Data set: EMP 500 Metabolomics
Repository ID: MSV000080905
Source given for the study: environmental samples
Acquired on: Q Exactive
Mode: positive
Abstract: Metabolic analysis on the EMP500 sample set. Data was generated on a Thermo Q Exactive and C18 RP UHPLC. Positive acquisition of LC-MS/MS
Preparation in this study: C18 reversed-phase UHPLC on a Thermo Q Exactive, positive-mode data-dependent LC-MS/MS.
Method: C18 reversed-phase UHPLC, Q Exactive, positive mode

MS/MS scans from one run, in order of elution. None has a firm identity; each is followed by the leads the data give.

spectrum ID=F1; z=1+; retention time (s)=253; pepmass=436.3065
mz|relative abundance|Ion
67.0545|12|C5H7+
79.0544|13|C6H7+
81.0700|12|C6H9+
84.0808|100|
85.0842|7|
91.0541|13|C7H7+
93.0699|13|C7H9+
95.0855|8|C7H11+
105.0699|19|C8H9+
107.0854|7|C8H11+
117.0698|8|C9H9+
119.0854|8|C9H11+
130.0862|13|
131.0852|10|C10H11+
Best ion formula, uncertain: C25H42NO5+. This scan alone may not settle the call.

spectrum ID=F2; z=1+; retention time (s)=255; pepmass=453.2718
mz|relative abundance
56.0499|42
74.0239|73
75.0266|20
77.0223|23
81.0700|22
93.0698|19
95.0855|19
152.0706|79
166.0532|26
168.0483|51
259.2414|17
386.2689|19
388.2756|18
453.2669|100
By mass alone: 152.0706 C8H10NO2+, 95.0855 C7H11+, 93.0698 C7H9+, 81.0700 C6H9+, 74.0239 C2H4NO2+, 56.0499 C3H6N+. Formula: undetermined. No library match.

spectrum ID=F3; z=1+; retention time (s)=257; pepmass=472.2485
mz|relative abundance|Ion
96.0056|3|C2H3NNaO2+
105.0699|4|C8H9+
124.0369|11|C4H7NNaO2+
139.0238|4|
152.0323|3|C5H7NNaO3+
188.0351|19|
233.1022|3|
408.2508|66|C24H35NNaO3+ (loss of CH4OS)
409.2536|7|
454.2388|3|C25H37NNaO3S+ (loss of H2O)
472.2487|100|C25H39NNaO4S+ (precursor)
Ion C25H39NNaO4S+, likely [M+Na]+ of C25H39NO4S; structure open. Likely class: Carboxylic acids and derivatives. Another ion of the same compound would help confirm this.

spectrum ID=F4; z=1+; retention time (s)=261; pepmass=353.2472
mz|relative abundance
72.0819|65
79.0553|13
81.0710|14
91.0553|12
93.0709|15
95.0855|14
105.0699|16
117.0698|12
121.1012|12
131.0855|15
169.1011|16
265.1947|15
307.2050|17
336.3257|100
The ion is C24H33O2+. This scan alone may not settle the call.

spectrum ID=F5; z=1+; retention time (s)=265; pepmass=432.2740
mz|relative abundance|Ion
67.0545|19|C5H7+
79.0544|18|C6H7+
81.0700|22|C6H9+
84.0445|71|C4H6NO+
91.0542|21|C7H7+
93.0699|22|C7H9+
95.0855|19|C7H11+
102.0549|49|C4H8NO2+
117.0698|19|C9H9+
119.0855|19|C9H11+
130.0499|89|C5H8NO3+
131.0855|27|C10H11+
145.1012|20|C11H13+
148.0604|100|C5H10NO4+
Likely the lipid FA 20:5 amide of glutamic acid (C25H37NO5, [M+H]+).

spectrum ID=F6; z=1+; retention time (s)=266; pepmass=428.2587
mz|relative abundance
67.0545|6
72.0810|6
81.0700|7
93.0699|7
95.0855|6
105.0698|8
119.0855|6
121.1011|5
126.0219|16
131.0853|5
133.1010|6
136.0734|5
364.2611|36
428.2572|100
By mass alone: 133.1010 C10H13+, 131.0853 C10H11+, 121.1011 C9H13+, 119.0855 C9H11+, 105.0698 C8H9+, 95.0855 C7H11+, 93.0699 C7H9+, 81.0700 C6H9+, 72.0810 C4H10N+, 67.0545 C5H7+. Formula: undetermined. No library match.

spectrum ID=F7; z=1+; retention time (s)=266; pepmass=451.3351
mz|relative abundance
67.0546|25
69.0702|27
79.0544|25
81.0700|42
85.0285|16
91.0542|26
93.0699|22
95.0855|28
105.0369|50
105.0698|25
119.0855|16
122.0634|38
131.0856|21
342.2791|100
By mass alone: 131.0856 C10H11+, 119.0855 C9H11+, 105.0698 C8H9+, 95.0855 C7H11+, 93.0699 C7H9+, 91.0542 C7H7+, 85.0285 C4H5O2+, 81.0700 C6H9+, 79.0544 C6H7+, 69.0702 C5H9+, 67.0546 C5H7+. Candidate ion formulas, none certain: C26H47N2O2S+, score 0.15. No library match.

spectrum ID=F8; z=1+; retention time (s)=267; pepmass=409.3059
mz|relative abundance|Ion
67.0545|10|C5H7+
81.0700|13|C6H9+
83.0605|15|C4H7N2+
84.0445|29|C4H6NO+
91.0543|7|C7H7+
93.0699|7|C7H9+
95.0855|10|C7H11+
101.0709|10|C4H9N2O+
105.0700|7|C8H9+
109.1012|6|C8H13+
129.0658|43|C5H9N2O2+
130.0499|100|C5H8NO3+
147.0764|38|C5H11N2O3+
263.2368|6|C18H31O+
A weak lead: FA 18:2 amide of glutamine, C23H40N2O4, [M+H]+.

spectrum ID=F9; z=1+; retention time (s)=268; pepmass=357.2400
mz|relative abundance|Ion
67.0545|26|C5H7+
79.0544|25|C6H7+
81.0700|31|C6H9+
91.0541|30|C7H7+
93.0699|32|C7H9+
95.0856|23|C7H11+
105.0369|29|
105.0699|33|C8H9+
107.0855|22|C8H11+
117.0696|20|C9H9+
119.0857|22|C9H11+
122.0634|20|
131.0856|23|C10H11+
294.2783|100|
The ion is C23H33O3+.

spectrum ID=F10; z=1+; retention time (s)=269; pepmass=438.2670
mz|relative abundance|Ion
81.0699|10|C6H9+
93.0698|9|C7H9+
95.0854|9|C7H11+
105.0698|13|C8H9+
119.0854|10|C9H11+
121.1011|8|C9H13+
126.0218|100|C2H8NO3S+
131.0854|9|C10H11+
133.1010|8|C10H13+
145.1010|8|C11H13+
159.1167|8|C12H15+
161.1324|7|C12H17+
313.2515|20|C22H33O+
438.2657|28|C24H40NO4S+ (precursor)
A weak lead: FA 22:5 amide of taurine, C24H39NO4S, [M+H]+.

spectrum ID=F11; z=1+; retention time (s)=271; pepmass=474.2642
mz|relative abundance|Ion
81.0699|3|C6H9+
86.0964|3|C5H12N+
105.0699|6|C8H9+
120.0807|7|C8H10N+
124.0369|7|C4H7NNaO2+
146.0597|4|C9H8NO+
152.0316|3|C5H7NNaO3+
158.0602|5|
166.0864|4|C9H12NO2+
188.0349|19|
202.0497|3|C11H8NO3+
410.2662|55|C24H37NNaO3+ (loss of CH4OS)
411.2697|6|
474.2638|100|C25H41NNaO4S+ (precursor)
Best ion formula, uncertain: C25H41NNaO4S+.

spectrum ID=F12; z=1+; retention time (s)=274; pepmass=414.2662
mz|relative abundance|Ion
67.0545|8|C5H7+
81.0700|14|C6H9+
93.0698|6|C7H9+
95.0854|14|C7H11+
107.0854|6|C8H11+
109.1011|9|C8H13+
119.0854|5|C9H11+
121.1010|7|C9H13+
123.1167|4|C9H15+
126.0218|100|C2H8NO3S+
135.1167|5|C10H15+
271.2415|4|C20H31+
289.2518|22|C20H33O+
414.2672|11|C22H40NO4S+ (precursor)
A weak lead: FA 20:3 amide of taurine, C22H39NO4S, [M+H]+.

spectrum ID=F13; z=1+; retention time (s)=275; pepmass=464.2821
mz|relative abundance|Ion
67.0546|17|C5H7+
74.0602|100|C3H8NO+
79.0544|16|C6H7+
81.0699|17|C6H9+
84.0808|16|C5H10N+
88.0393|32|C3H6NO2+
91.0540|18|C7H7+
93.0698|19|C7H9+
95.0855|15|C7H11+
105.0698|35|C8H9+
119.0853|13|C9H11+
131.0852|15|C10H11+
180.0686|20|C6H14NO3S+
400.2842|22|C25H38NO3+ (loss of CH4OS)
Ion C26H42NO4S+, likely [M+H]+ of C26H41NO4S; structure open.

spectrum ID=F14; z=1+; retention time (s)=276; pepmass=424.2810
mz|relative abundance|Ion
67.0546|13|C5H7+
79.0544|12|C6H7+
81.0700|15|C6H9+
85.0284|13|C4H5O2+
91.0541|13|C7H7+
93.0699|15|C7H9+
95.0854|11|C7H11+
105.0698|27|C8H9+
119.0853|9|C9H11+
122.0966|13|C8H12N+
131.0854|9|C10H11+
148.0039|21|
365.2682|9|C23H36NNaO+•
424.2829|100|C25H39NNaO3+ (precursor)
Best ion formula, uncertain: C25H39NNaO3+. Another ion of the same compound would help confirm this.

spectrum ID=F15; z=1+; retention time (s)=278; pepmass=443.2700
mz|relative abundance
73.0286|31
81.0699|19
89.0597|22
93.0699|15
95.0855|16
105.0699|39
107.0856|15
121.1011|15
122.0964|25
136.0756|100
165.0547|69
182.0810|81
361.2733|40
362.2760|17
By mass alone: 136.0756 C8H10NO+, 122.0964 C8H12N+, 121.1011 C9H13+, 107.0856 C8H11+, 105.0699 C8H9+, 95.0855 C7H11+, 93.0699 C7H9+, 89.0597 C4H9O2+, 81.0699 C6H9+, 73.0286 C3H5O2+. Formula: undetermined. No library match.

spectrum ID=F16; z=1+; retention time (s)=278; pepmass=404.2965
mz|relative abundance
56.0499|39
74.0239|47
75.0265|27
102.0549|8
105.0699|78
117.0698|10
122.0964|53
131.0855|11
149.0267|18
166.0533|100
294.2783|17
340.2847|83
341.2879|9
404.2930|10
By mass alone: 131.0855 C10H11+, 122.0964 C8H12N+, 117.0698 C9H9+, 105.0699 C8H9+, 102.0549 C4H8NO2+, 74.0239 C2H4NO2+, 56.0499 C3H6N+. Formula: undetermined. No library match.

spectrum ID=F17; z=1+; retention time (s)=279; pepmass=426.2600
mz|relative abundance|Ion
69.0702|19|C5H9+
81.0699|15|C6H9+
85.0285|19|C4H5O2+
93.0697|15|C7H9+
105.0698|35|C8H9+
119.0855|15|C9H11+
121.1011|18|C9H13+
126.0219|85|
133.1012|15|C10H13+
188.0352|18|
283.2419|16|C21H31+
301.2516|34|C21H33O+
362.2668|40|
426.2599|100|C24H37NNaO4+ (precursor)
Best ion formula, uncertain: C24H37NNaO4+. Another ion of the same compound would help confirm this.

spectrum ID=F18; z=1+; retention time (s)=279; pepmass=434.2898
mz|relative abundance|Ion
59.0608|72|
67.0545|30|C5H7+
81.0700|41|C6H9+
84.0445|62|C4H6NO+
91.0541|26|C7H7+
93.0698|31|C7H9+
95.0855|37|C7H11+
102.0550|42|C4H8NO2+
105.0699|41|C8H9+
119.0855|33|C9H11+
130.0499|87|C5H8NO3+
133.1011|32|C10H13+
148.0604|100|C5H10NO4+
434.2910|52|C25H40NO5+ (precursor)
Likely the lipid FA 20:4 amide of glutamic acid (C25H39NO5, [M+H]+).

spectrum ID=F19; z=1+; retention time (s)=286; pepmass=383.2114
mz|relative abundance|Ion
74.0602|7|C3H8NO+
102.0549|7|
105.0698|100|C8H9+
120.0655|18|
262.1222|5|C18H16NO+
279.1485|8|C18H19N2O+
383.2121|19|C26H27N2O+ (precursor)
Ion C26H27N2O+, likely [M+H]+ of C26H26N2O; structure open.
Chance of each structure for C26H26N2O [M+H]+: COc1ccc(C2c3[nH]c4ccccc4c3CCN2Cc2ccc(C)cc2)cc1, p=0.10; something else, p=0.90

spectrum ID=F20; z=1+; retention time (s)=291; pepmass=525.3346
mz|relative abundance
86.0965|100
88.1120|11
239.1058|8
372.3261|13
Candidate ion formulas, none certain: C28H49N2O5S+, score 0.72. Under C28H49N2O5S+: fragments: 372.3261 C25H42NO+, 88.1120 C5H14N+, 86.0965 C5H12N+. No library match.

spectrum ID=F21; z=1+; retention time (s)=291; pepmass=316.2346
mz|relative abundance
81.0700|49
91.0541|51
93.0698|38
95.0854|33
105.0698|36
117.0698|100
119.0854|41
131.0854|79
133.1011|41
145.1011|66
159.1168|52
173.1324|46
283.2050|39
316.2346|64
A weak lead: FA 20:5;O methyl ester, C21H32O3, [M+H-H2O]+. What was isolated is the M+1 isotope of that ion.

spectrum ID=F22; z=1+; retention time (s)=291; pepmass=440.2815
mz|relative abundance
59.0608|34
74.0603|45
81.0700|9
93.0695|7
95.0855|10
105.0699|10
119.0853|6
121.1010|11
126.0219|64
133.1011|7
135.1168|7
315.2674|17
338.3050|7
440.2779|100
By mass alone: 135.1168 C10H15+, 133.1011 C10H13+, 121.1010 C9H13+, 119.0853 C9H11+, 105.0699 C8H9+, 95.0855 C7H11+, 93.0695 C7H9+, 81.0700 C6H9+, 74.0603 C3H8NO+, 59.0608 C2H7N2+. Formula: undetermined. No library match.

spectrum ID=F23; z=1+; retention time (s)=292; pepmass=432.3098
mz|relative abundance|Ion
56.0500|20|C3H6N+
67.0545|25|C5H7+
74.0603|24|C3H8NO+
81.0700|30|C6H9+
89.0596|40|
95.0855|29|C7H11+
100.0758|20|C5H10NO+
102.0547|21|C4H8NO2+
105.0699|48|C8H9+
120.0656|37|C4H10NO3+
122.0965|26|C8H12N+
126.0219|100|
133.0858|27|
146.0807|18|C6H12NO3+
Ion C26H42NO4+, likely [M+H]+ of C26H41NO4; structure open.

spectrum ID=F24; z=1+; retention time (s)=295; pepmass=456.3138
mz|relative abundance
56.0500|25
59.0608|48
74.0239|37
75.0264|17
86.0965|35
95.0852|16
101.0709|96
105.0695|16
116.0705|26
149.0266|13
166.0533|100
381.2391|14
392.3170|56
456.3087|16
By mass alone: 116.0705 C5H10NO2+, 105.0695 C8H9+, 101.0709 C4H9N2O+, 95.0852 C7H11+, 86.0965 C5H12N+, 74.0239 C2H4NO2+, 59.0608 C2H7N2+, 56.0500 C3H6N+. Formula: undetermined. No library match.

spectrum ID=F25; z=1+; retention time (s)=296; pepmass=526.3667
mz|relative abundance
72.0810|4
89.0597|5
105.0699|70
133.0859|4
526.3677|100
By mass alone: 133.0859 C6H13O3+, 105.0699 C8H9+, 89.0597 C4H9O2+, 72.0810 C4H10N+. Candidate ion formulas, none certain: C28H52N3O4S+, score 0.16. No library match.

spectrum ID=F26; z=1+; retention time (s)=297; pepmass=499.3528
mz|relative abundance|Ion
70.0653|24|C4H8N+
72.0809|25|C4H10N+
86.0964|8|C5H12N+
93.0696|4|C7H9+
95.0849|5|C7H11+
101.0708|5|C4H9N2O+
105.0699|24|C8H9+
116.0707|100|C5H10NO2+
122.0963|6|C8H12N+
147.0755|6|C5H11N2O3+
258.1859|4|C17H24NO+
337.2519|5|C24H33O+
Best ion formula, uncertain: C30H47N2O4+.

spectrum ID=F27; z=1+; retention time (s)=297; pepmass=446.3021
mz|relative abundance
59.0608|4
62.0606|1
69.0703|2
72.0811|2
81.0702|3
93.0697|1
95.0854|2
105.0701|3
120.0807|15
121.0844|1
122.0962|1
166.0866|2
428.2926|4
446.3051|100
Neutral losses: H2O to 428.2926. By mass alone: 166.0866 C9H12NO2+, 122.0962 C8H12N+, 120.0807 C8H10N+, 105.0701 C8H9+, 95.0854 C7H11+, 93.0697 C7H9+, 81.0702 C6H9+, 72.0811 C4H10N+, 69.0703 C5H9+, 62.0606 C2H8NO+, 59.0608 C2H7N2+. Candidate ion formulas, none certain: C22H44N3O4S+, score 0.19; C25H40N3O4+, score 0.12. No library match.

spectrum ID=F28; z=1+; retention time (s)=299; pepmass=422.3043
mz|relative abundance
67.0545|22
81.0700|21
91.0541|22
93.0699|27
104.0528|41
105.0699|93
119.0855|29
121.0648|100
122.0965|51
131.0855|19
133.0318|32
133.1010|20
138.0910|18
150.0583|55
By mass alone: 138.0910 C8H12NO+, 133.1010 C10H13+, 131.0855 C10H11+, 122.0965 C8H12N+, 121.0648 C8H9O+, 119.0855 C9H11+, 105.0699 C8H9+, 93.0699 C7H9+, 91.0541 C7H7+, 81.0700 C6H9+, 67.0545 C5H7+. Candidate ion formulas, none certain: C20H44N3O4S+, score 0.09. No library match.

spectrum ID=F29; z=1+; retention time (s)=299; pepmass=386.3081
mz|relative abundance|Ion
105.0369|38|C4H9OS+
122.0634|29|C4H12NOS+
322.3102|100|C21H40NO+ (loss of CH4OS)
323.3133|9|
386.3087|8|C22H44NO2S+ (precursor)
Ion C22H44NO2S+, likely [M+H]+ of C22H43NO2S; structure open.
Chance of each structure for C22H43NO2S [M+H]+: CCCCCCCCC=CCCCCCCCC(=O)NCCCS(C)=O (in silico), p=0.19; something else, p=0.81
